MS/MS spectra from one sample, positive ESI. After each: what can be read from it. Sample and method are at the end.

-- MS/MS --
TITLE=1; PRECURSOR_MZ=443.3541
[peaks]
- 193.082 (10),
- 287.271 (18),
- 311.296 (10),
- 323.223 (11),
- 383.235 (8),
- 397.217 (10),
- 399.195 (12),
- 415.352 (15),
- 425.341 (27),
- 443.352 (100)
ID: Ion formula probably C29H47O3+. Retention time: 149 s.

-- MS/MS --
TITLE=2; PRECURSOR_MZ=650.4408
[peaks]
- 125.002 (2),
- 184.073 (27) <C5H15NO4P+>,
- 590.154 (2),
- 617.177 (3),
- 621.163 (2),
- 622.201 (1),
- 632.169 (3),
- 633.370 (1),
- 648.398 (2),
- 650.440 (100) <C33H65NO9P+ (precursor)>
ID: Likely the lipid PC 25:1;O (C33H64NO9P, [M+H]+). Retention time: 150 s.

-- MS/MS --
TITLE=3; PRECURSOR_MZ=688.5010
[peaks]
- 171.101 (9) <C9H15O3+>,
- 227.130 (22) <C12H19O4+>,
- 397.225 (38),
- 415.234 (34) <C21H35O8+>,
- 483.371 (40) <C28H51O6+>,
- 547.399 (8),
- 630.192 (39),
- 653.462 (70) <C37H65O9+>,
- 671.475 (23) <C37H67O10+>,
- 688.500 (100) <C37H70NO10+ (precursor)>
ID: Ion formula probably C37H70NO10+. Retention time: 150 s.

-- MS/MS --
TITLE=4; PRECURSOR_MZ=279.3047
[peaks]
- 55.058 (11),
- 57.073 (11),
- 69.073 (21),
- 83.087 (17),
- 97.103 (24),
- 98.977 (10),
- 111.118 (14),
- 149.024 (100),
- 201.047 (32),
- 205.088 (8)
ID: Composition C20H39+; not identified further. Much of the strong signal is not assigned to this ion. Retention time: 151 s.

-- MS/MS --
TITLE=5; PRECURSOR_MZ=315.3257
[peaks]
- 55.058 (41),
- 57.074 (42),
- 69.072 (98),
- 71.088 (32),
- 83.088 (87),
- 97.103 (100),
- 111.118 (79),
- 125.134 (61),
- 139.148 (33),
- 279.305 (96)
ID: Ion formula probably C20H43O2+. This ion alone may not settle the call. Much of the strong signal is not assigned to this ion. Retention time: 151 s.

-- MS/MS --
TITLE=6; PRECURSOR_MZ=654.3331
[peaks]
- 525.182 (9) <C25H35O8P2+>,
- 581.244 (39) <C29H43O8P2+>,
- 637.307 (100) <C33H51O8P2+>,
- 654.333 (20) <C33H54NO8P2+ (precursor)>
ID: [M+NH4]+ of C33H50O8P2; best candidate, uncertain: CC(C)(C)c1ccc(OP2(=O)OCC3(CO2)COP(=O)(Oc2ccc(C(C)(C)C)cc2C(C)(C)C)OC3)c(C(C)(C)C)c1. This scan alone may not settle the call. Retention time: 152 s.
Possible structures for C33H50O8P2 [M+NH4]+ (probability): CC(C)(C)c1ccc(OP2(=O)OCC3(CO2)COP(=O)(Oc2ccc(C(C)(C)C)cc2C(C)(C)C)OC3)c(C(C)(C)C)c1 0.58; other 0.42

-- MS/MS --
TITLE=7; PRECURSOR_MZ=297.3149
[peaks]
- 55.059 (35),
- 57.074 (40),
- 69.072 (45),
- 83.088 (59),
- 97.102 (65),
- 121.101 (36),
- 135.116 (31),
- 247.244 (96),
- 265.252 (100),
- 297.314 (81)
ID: Ion formula probably C20H41O+. Much of the strong signal is not assigned to this ion. Retention time: 153 s.

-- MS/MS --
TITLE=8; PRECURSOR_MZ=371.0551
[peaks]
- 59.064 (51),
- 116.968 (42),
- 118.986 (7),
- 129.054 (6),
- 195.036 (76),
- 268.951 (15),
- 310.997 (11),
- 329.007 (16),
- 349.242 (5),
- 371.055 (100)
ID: Likely metal adduct ion. This scan alone may not settle the call. Retention time: 154 s.

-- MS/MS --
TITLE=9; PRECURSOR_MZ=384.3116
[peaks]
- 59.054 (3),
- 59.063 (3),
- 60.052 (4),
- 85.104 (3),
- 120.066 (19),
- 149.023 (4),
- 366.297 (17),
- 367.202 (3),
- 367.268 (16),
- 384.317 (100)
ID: By mass alone: 120.066 C4H10NO3+. No confident formula. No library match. Retention time: 154 s.

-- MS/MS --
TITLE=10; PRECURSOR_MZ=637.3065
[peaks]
- 337.024 (4),
- 393.085 (5) <C15H23O8P2+>,
- 469.119 (3) <C21H27O8P2+>,
- 525.179 (15) <C25H35O8P2+>,
- 581.243 (52) <C29H43O8P2+>,
- 637.306 (100) <C33H51O8P2+ (precursor)>
ID: Ion formula probably C33H51O8P2+. This ion alone may not settle the call. Retention time: 155 s.

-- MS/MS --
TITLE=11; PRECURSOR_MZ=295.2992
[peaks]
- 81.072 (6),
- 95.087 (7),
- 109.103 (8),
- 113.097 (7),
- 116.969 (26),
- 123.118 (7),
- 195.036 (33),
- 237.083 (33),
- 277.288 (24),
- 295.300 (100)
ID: Ion formula probably C20H39O+. Retention time: 156 s.

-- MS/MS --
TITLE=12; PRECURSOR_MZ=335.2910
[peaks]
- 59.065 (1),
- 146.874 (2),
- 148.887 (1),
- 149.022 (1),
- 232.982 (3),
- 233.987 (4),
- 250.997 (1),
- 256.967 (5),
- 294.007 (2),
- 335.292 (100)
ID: Ion formula probably C20H40NaO2+. This ion alone may not settle the call. Retention time: 159 s.

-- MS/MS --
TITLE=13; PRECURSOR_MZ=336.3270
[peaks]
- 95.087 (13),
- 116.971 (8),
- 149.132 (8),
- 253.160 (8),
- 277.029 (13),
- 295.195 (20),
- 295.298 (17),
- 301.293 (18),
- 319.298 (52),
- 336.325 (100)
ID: Ion formula probably C22H42NO+. Retention time: 160 s.

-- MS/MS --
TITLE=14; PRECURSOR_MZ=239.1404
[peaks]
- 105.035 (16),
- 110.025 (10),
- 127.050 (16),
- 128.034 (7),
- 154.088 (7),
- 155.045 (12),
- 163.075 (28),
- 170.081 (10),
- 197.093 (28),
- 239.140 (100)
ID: Neutral losses: C3H6 to 197.093. By mass alone: 154.088 C8H12NO2+, 127.050 C5H7N2O2+, 110.025 C5H4NO2+. Formula candidates: C12H19N2O3+ (score 0.13, explains 66%). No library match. Retention time: 161 s.

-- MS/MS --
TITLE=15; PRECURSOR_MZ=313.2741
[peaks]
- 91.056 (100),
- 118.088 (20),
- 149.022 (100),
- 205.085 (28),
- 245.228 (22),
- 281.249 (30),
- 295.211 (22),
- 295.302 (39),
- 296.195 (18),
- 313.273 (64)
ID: Ion formula probably C19H37O3+. Retention time: 164 s.

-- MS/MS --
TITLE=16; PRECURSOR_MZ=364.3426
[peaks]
- 89.062 (8),
- 133.087 (8),
- 151.096 (21) <C6H15O4+>,
- 347.316 (100) <C20H43O4+>,
- 364.342 (24) <C20H46NO4+ (precursor)>
ID: C20H46NO4+; most likely C20H42O4 as [M+NH4]+. No structure assigned. This scan alone may not settle the call. Retention time: 164 s.
Possible structures for C20H42O4 [M+NH4]+ (probability): 2-[2-(2-tetradecoxyethoxy)ethoxy]ethanol, CCCCCCCCCCCCCCOCCOCCOCCO 0.41; other 0.59

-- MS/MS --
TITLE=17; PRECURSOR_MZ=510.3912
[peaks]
- 86.100 (1),
- 104.108 (9) <C5H14NO+>,
- 125.000 (1) <C2H6O4P+>,
- 167.981 (1),
- 184.074 (17) <C5H15NO4P+>,
- 449.238 (11),
- 492.348 (7),
- 493.417 (2),
- 508.751 (2),
- 510.391 (100) <C26H57NO6P+ (precursor)>
ID: A weak lead: LPC O-18:0, C26H56NO6P, [M+H]+. Retention time: 165 s.

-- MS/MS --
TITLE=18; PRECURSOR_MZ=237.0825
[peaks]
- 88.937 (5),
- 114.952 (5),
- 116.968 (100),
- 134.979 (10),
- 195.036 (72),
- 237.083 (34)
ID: Likely calcium adduct ion: CaC8H21O3S+. Retention time: 166 s.

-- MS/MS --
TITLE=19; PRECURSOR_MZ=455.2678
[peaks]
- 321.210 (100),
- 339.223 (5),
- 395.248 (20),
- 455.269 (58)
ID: Neutral losses: C2H4O2 to 395.248. Formula candidates: C21H43O8S+ (score 0.12, explains 88%). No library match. Retention time: 167 s.

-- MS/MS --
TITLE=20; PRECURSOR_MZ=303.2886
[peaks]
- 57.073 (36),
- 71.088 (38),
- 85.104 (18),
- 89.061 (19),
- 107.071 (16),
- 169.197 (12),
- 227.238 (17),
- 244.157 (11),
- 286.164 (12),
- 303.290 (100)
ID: By mass alone: 107.071 C4H11O3+, 89.061 C4H9O2+. No confident formula. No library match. Retention time: 169 s.

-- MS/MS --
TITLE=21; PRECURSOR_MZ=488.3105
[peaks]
- 176.991 (5),
- 294.318 (2) <C20H40N+>,
- 427.265 (4),
- 428.016 (3),
- 445.270 (50) <C21H43NaO6P+>,
- 488.314 (100) <C23H48NNaO6P+ (precursor)>
ID: Likely the lipid LPE O-18:1 (C23H48NO6P, [M+Na]+). This ion alone may not settle the call. Retention time: 170 s.

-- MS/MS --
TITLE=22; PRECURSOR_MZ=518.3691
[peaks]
- 159.065 (89) <C7H11O4+>,
- 265.253 (5) <C18H33O+>,
- 381.302 (100) <C23H41O4+>,
- 441.322 (41) <C25H45O6+>,
- 483.369 (8),
- 501.343 (17) <C27H49O8+>,
- 518.370 (71) <C27H52NO8+ (precursor)>
ID: Tentatively 2,3-diacetyloxypropyl 12-acetyloxyoctadecanoate, CCCCCCC(CCCCCCCCCCC(=O)OCC(COC(C)=O)OC(C)=O)OC(C)=O or a related isomer (C27H48O8, [M+NH4]+). Retention time: 170 s.
Possible structures for C27H48O8 [M+NH4]+ (probability): 2,3-diacetyloxypropyl 12-acetyloxyoctadecanoate, CCCCCCC(CCCCCCCCCCC(=O)OCC(COC(C)=O)OC(C)=O)OC(C)=O 0.39; 1,3-diacetyloxypropan-2-yl 12-acetyloxyoctadecanoate, CCCCCCC(CCCCCCCCCCC(=O)OC(COC(C)=O)COC(C)=O)OC(C)=O 0.07; 2,3-diacetyloxypropyl 10-acetyloxyoctadecanoate, CCCCCCCCC(CCCCCCCCC(=O)OCC(COC(C)=O)OC(C)=O)OC(C)=O 0.04; other 0.50

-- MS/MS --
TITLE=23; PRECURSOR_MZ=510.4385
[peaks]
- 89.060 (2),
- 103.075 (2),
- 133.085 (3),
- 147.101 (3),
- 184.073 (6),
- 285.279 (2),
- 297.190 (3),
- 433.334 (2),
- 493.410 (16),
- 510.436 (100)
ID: Neutral losses: NH3 to 493.410. By mass alone: 89.060 C4H9O2+. No confident formula. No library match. Retention time: 178 s.

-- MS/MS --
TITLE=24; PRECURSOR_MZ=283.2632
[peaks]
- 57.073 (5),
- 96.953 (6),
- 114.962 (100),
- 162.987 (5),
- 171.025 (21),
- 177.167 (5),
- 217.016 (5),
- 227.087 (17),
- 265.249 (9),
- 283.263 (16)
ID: Composition C18H35O2+; not identified further. Much of the strong signal is not assigned to this ion. Retention time: 179 s.

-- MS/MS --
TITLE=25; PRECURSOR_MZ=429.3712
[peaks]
- 163.075 (18) <C10H11O2+>,
- 165.091 (95) <C10H13O2+>,
- 195.036 (9),
- 235.180 (20),
- 329.008 (4),
- 371.056 (17),
- 429.373 (100) <C29H49O2+ (precursor)>
ID: Ion formula probably C29H49O2+. This scan alone may not settle the call. Retention time: 180 s.

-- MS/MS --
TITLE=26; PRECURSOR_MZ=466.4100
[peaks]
- 59.063 (3),
- 103.076 (3) <C5H11O2+>,
- 133.087 (3),
- 147.104 (3),
- 239.151 (3) <C10H23O6+>,
- 253.168 (3),
- 406.230 (3),
- 431.264 (2),
- 449.386 (32) <C25H53O6+>,
- 466.412 (100) <C25H56NO6+ (precursor)>
ID: Tentatively CCCCCCCCCCCCCCCOCCOCCOCCOCCOCCO or a related isomer (C25H52O6, [M+NH4]+). Likely class: Organooxygen compounds. Retention time: 182 s.
Possible structures for C25H52O6 [M+NH4]+ (probability): CCCCCCCCCCCCCCCOCCOCCOCCOCCOCCO 0.54; other 0.46

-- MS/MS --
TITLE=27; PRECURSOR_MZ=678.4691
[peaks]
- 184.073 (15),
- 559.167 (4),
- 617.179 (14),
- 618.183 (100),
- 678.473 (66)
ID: Ion formula probably C35H69NO9P+. Much of the strong signal is not assigned to this ion. Retention time: 183 s.

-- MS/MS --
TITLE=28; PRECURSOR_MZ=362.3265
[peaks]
- 57.074 (8),
- 71.088 (7),
- 85.103 (5),
- 95.087 (7) <C7H11+>,
- 109.102 (4) <C8H13+>,
- 253.253 (38) <C17H33O+>,
- 271.264 (10) <C17H35O2+>,
- 327.291 (100) <C20H39O3+>,
- 345.301 (47) <C20H41O4+>,
- 362.327 (10) <C20H44NO4+ (precursor)>
ID: Likely the lipid MG 17:0 (C20H40O4, [M+NH4]+). Retention time: 184 s.

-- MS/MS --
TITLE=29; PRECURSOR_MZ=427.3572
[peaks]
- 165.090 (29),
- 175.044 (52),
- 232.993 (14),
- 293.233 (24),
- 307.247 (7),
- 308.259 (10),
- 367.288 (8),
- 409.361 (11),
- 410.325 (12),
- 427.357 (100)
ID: Ion formula probably C29H47O2+. This ion alone may not settle the call. Retention time: 184 s.

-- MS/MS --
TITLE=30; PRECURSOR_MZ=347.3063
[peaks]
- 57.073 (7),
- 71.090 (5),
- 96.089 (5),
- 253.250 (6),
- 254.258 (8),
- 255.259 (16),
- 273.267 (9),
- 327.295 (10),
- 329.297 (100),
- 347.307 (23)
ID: Neutral losses: H2O to 329.297. Formula candidates: C22H39N2O+ (score 0.87, explains 24%). Top candidate: [M+H]+ of C22H38N2O. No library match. Retention time: 186 s.

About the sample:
Species: Homo sapiens
Material: white subcutaneous adipose tissue
Method: QTOF positive mode
Project: Metabolomics Workbench ST000662 - GNPS - Lipidomics of hormone-sensitive lipase variants
Tags: Metabolomics Workbench, ST000662, MS analysis
Repository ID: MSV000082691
